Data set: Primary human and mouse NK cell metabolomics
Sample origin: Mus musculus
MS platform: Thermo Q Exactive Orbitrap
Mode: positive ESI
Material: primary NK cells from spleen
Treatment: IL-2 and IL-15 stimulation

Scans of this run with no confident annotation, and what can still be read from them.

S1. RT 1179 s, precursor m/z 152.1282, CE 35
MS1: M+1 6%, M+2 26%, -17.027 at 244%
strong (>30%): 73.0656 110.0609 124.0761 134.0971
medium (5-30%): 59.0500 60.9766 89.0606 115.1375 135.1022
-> The ion is C6H18NO3+.

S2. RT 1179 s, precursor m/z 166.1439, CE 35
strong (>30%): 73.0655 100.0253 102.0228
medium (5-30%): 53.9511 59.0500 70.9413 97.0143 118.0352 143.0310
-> Likely formula C7H16O3 ([M+NH4]+, ion C7H20NO3+). The spectrum may be mixed.

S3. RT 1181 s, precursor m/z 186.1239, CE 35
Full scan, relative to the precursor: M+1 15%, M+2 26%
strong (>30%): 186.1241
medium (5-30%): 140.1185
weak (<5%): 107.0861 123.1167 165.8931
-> Best ion formula, uncertain: C8H16N3O2+. This scan alone may not settle the call.

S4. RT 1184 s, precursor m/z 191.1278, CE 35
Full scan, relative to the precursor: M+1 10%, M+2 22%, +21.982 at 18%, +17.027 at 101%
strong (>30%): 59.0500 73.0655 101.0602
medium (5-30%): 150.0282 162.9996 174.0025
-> Likely formula C9H18O4 ([M+H]+, ion C9H19O4+). Estimated probability 0.89.
Peaks:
  101.0602 C5H9O2+ (C4H10O2 lost)
  73.0655 C4H9O+
  59.0500 C3H7O+

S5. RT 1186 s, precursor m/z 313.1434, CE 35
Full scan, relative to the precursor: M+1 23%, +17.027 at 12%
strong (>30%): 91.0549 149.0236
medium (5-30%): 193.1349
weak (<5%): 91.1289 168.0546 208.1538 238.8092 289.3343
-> Likely Benzyl butyl phthalate, CCCCOC(=O)c1ccccc1C(=O)OCc1ccccc1 or a close isomer (C19H20O4, [M+H]+). Class: Benzene and substituted derivatives. Estimated probability 0.86.
Peaks:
  149.0236 C8H5O3+
  91.0549 C7H7+
Ranked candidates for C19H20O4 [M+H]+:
  Benzyl butyl phthalate, CCCCOC(=O)c1ccccc1C(=O)OCc1ccccc1: 86%
  not listed: 14%

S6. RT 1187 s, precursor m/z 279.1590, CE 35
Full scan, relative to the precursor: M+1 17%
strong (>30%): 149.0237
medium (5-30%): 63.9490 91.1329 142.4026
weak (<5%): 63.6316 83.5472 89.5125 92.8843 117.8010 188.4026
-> The ion is C16H23O4+. Class: Benzene and substituted derivatives. Estimated probability 0.94.
Peaks:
  149.0237 C8H5O3+
Ranked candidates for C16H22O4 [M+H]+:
  Dibutyl phthalate, CCCCOC(=O)c1ccccc1C(=O)OCCCC: 30%
  Diisobutyl phthalate, CC(C)COC(=O)c1ccccc1C(=O)OCC(C)C: 7%
  Octyl hydrogen phthalate, CCCCCCCCOC(=O)c1ccccc1C(=O)O: 5%
  not listed: 58%

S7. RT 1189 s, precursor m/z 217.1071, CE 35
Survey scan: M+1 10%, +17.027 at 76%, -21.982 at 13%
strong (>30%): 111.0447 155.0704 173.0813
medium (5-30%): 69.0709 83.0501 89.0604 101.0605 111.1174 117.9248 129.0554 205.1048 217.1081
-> [M+H]+ of C10H16O5; a weak lead is Lactone G (AA-DEG), O=C1CCCCC(=O)OCCOCCO1 or something close to it. Estimated probability 0.66.
Peaks:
  217.1081 C10H17O5+ (precursor)
  173.0813 C8H13O4+ (C2H4O lost)
  155.0704 C8H11O3+ (C2H6O2 lost)
  129.0554 C6H9O3+ (C4H8O2 lost)
  111.1174 C8H15+
  111.0447 C6H7O2+
  101.0605 C5H9O2+
  89.0604 C4H9O2+
  83.0501 C5H7O+
  69.0709 C5H9+
Ranked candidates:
  Lactone G (AA-DEG), O=C1CCCCC(=O)OCCOCCO1 as [M+H]+: 33%
  bis(2-hydroxyethyl) hexanedioate, O=C(CCCCC(=O)OCCO)OCCO as [M+H-H2O]+: 7%
  6-[2-(2-hydroxyethoxy)ethoxy]-6-oxohexanoic acid, O=C(O)CCCCC(=O)OCCOCCO as [M+H-H2O]+: 6%
  not listed: 54%

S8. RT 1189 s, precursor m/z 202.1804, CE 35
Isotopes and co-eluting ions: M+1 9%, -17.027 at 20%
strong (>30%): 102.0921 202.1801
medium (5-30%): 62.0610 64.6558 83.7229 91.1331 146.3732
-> Likely 4-Hydroxy-1-(2-hydroxyethyl)-2,2,6,6-tetramethylpiperidine, CC1(C)CC(O)CC(C)(C)N1CCO or a close isomer (C11H23NO2, [M+H]+). Estimated probability 0.72.
Peaks:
  202.1801 C11H24NO2+ (precursor)
  102.0921 C5H12NO+
  62.0610 C2H8NO+
Ranked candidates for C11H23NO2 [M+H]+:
  4-Hydroxy-1-(2-hydroxyethyl)-2,2,6,6-tetramethylpiperidine, CC1(C)CC(O)CC(C)(C)N1CCO: 28%
  not listed: 72%
